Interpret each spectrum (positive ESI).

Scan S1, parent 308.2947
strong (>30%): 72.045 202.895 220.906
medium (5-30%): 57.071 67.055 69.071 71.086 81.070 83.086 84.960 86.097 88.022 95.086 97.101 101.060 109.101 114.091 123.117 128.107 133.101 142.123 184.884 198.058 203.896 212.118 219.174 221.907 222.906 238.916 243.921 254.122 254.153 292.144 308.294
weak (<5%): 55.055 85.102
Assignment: Best ion formula, uncertain: C20H38NO+. Much of the strong signal is not assigned to this ion. Eluted at 2363 s.

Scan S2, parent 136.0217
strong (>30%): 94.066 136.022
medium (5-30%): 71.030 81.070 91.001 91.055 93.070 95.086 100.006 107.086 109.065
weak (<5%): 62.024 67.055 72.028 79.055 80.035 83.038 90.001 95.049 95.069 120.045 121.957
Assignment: Best ion formula, uncertain: C7H6NS+. The call may need more than this one scan. Much of the strong signal is not assigned to this ion. Eluted at 2369 s.

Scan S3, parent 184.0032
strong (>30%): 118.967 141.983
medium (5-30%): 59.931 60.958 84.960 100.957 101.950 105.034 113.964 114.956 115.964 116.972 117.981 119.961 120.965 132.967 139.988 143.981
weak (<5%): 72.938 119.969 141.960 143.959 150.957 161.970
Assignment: Likely inorganic or metal-containing ion. (p = 0.80). Eluted at 2366 s.

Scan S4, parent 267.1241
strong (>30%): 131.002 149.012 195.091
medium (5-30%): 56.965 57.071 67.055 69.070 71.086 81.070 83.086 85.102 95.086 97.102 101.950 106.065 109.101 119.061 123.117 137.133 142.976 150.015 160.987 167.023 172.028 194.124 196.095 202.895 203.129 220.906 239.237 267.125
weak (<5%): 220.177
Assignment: Likely metal adduct ion. (p = 0.56). Eluted at 2368 s.

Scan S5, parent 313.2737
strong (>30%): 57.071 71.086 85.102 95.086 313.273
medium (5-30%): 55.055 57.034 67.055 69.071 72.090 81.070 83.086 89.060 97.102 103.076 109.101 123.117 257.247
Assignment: Likely the lipid MG 16:0 (C19H38O4, [M+H-H2O]+). (p = 0.88). Eluted at 2365 s.
Peak formulas, by exact mass: m/z 313.273 C19H37O3+ precursor; m/z 257.247 C16H33O2+; m/z 123.117 C9H15+; m/z 109.101 C8H13+; m/z 103.076 C5H11O2+; m/z 97.102 C7H13+; m/z 95.086 C7H11+; m/z 85.102 C6H13+; m/z 83.086 C6H11+; m/z 81.070 C6H9+; m/z 71.086 C5H11+; m/z 69.071 C5H9+; m/z 67.055 C5H7+; m/z 57.071 C4H9+; m/z 57.034 C3H5O+; m/z 55.055 C4H7+

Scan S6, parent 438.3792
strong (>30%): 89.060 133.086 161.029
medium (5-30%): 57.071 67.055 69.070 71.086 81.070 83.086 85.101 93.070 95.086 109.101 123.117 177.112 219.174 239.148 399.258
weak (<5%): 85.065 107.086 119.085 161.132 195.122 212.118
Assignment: Fragments with one fitting formula: 133.086 C6H13O3+, 123.117 C9H15+, 109.101 C8H13+, 95.086 C7H11+, 93.070 C7H9+, 89.060 C4H9O2+, 85.101 C6H13+, 83.086 C6H11+, 81.070 C6H9+, 71.086 C5H11+, 69.070 C5H9+. Often a marker: 133.086 (polyethylene glycol unit), 89.060 (polyethylene glycol unit); isomers are possible. No formula scored well. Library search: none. Eluted at 2368 s.

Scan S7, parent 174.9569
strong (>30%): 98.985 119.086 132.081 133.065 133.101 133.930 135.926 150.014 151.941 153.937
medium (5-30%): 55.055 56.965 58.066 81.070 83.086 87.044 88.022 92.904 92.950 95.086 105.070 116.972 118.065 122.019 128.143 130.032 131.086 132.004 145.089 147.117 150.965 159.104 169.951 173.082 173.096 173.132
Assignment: No formula scored well. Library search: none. Eluted at 2368 s.

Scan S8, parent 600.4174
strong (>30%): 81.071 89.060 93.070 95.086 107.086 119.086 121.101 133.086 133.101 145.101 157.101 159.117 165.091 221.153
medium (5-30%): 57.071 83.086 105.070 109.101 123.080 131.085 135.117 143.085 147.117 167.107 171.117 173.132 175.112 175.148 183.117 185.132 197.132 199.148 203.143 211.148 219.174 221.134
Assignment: Fragments with one fitting formula: 173.132 C13H17+, 171.117 C13H15+, 159.117 C12H15+, 147.117 C11H15+, 145.101 C11H13+, 143.085 C11H11+, 135.117 C10H15+, 133.101 C10H13+, 133.086 C6H13O3+, 131.085 C10H11+, 123.080 C8H11O+, 121.101 C9H13+, 119.086 C9H11+, 109.101 C8H13+, 107.086 C8H11+, 105.070 C8H9+, 95.086 C7H11+, 93.070 C7H9+, 89.060 C4H9O2+, 83.086 C6H11+. Often a marker: 133.086 (polyethylene glycol unit), 89.060 (polyethylene glycol unit); isomers are possible. No formula scored well. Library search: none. Eluted at 2371 s.

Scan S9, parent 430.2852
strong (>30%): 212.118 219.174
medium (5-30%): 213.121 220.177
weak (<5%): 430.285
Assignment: Best ion formula, uncertain: C28H36N3O+. (p = 0.63). Eluted at 2364 s.
Candidates for C28H35N3O [M+H]+, with the chance of each: CC(C)(C)c1cc(CNC(=Nc2ccccc2)Nc2ccccc2)cc(C(C)(C)C)c1O (in silico) 0.13; not listed 0.87
Peak formulas, by exact mass: m/z 430.285 C28H36N3O+ precursor; m/z 219.174 C15H23O+; m/z 212.118 C13H14N3+

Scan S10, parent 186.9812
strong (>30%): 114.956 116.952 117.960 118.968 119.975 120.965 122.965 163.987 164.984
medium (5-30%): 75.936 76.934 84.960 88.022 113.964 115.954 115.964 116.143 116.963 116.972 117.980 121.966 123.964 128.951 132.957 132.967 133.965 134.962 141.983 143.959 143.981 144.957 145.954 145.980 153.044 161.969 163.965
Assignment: Likely inorganic or metal-containing ion. (p = 0.80). Eluted at 2368 s.

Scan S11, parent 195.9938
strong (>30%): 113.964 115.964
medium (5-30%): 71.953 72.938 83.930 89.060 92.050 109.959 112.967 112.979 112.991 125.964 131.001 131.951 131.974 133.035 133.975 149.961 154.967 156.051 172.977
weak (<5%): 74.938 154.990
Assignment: Likely inorganic or metal-containing ion. (p = 0.80). Eluted at 2365 s.

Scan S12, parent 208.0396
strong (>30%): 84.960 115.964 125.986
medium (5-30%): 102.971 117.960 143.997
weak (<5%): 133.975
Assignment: Likely inorganic or metal-containing ion. A better scan would help confirm this. (p = 0.78). Eluted at 2366 s.

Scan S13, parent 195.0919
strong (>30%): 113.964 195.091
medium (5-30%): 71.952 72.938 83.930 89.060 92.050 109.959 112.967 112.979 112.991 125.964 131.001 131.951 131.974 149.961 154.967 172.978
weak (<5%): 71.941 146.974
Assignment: Likely inorganic or metal-containing ion. (p = 0.80). Eluted at 2366 s.

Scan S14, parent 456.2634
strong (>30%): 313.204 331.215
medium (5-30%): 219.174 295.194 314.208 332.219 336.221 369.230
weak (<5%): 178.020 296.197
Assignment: No formula scored well. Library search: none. Eluted at 2362 s.

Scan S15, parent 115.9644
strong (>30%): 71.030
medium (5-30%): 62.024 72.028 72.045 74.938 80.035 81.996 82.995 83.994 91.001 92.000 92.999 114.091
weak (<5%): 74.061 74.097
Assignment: No formula scored well. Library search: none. Eluted at 2363 s.

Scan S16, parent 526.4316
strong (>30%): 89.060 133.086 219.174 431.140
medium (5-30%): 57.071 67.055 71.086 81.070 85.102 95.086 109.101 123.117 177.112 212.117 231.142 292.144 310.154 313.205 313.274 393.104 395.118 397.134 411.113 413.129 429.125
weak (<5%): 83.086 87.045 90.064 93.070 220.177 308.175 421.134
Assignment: Best ion formula, uncertain: C27H60NO8+. (p = 0.69). Eluted at 2367 s.
Candidates for C27H56O8 [M+NH4]+, with the chance of each: CCCCCCCCCCCCCOCCOCCOCCOCCOCCOCCOCCO 0.44; CC(C)CCCCCCCCCCOCCOCCOCCOCCOCCOCCOCCO 0.03; not listed 0.53
Peak formulas, by exact mass: m/z 219.174 C15H23O+; m/z 123.117 C9H15+; m/z 109.101 C8H13+; m/z 95.086 C7H11+; m/z 93.070 C7H9+; m/z 87.045 C4H7O2+; m/z 85.102 C6H13+; m/z 83.086 C6H11+; m/z 81.070 C6H9+; m/z 71.086 C5H11+; m/z 67.055 C5H7+; m/z 57.071 C4H9+

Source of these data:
Organism: Nelumbo nucifera
Instrument: Q Exactive
Study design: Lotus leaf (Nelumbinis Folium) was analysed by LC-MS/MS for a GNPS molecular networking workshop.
Sample metadata: material: leaf; method: Q Exactive
Project: Workshop molecular network
